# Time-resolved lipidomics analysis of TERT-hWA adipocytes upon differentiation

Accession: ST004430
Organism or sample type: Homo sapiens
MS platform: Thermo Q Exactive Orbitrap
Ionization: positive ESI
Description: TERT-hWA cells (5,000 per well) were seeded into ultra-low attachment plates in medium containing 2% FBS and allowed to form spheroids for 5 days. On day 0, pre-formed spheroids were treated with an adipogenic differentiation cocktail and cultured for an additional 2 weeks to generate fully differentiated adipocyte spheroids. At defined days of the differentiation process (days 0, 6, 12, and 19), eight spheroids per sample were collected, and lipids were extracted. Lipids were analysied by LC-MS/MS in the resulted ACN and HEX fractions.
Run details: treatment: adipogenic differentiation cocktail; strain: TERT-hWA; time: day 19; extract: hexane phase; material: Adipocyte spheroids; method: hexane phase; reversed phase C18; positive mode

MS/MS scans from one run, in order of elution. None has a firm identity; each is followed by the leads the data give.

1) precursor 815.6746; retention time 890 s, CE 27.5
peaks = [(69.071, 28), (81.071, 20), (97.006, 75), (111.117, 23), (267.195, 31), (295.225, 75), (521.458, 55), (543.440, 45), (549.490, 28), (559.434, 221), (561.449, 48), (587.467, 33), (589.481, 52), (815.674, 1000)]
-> Tentative composition C49H92NaO7+.

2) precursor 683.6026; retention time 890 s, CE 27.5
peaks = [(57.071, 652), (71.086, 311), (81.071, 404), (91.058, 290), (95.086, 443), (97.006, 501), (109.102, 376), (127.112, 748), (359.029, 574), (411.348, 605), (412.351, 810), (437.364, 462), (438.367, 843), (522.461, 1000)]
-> The ion is C41H80NO6+. Likely class: Glycerolipids. The selected precursor is its M+1 isotope peak.

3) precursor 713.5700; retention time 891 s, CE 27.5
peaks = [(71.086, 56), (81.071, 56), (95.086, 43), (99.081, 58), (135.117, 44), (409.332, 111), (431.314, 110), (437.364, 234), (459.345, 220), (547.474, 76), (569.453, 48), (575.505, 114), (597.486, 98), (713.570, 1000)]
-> Fragments: 597.486 C37H66NaO4+, 459.345 C27H48NaO4+, 437.364 C27H49O4+, 431.314 C25H44NaO4+, 409.332 C25H45O4+, 99.081 C6H11O+. Likely formula C43H78O6 ([M+Na]+, ion C43H78NaO6+). Likely class: Glycerolipids.
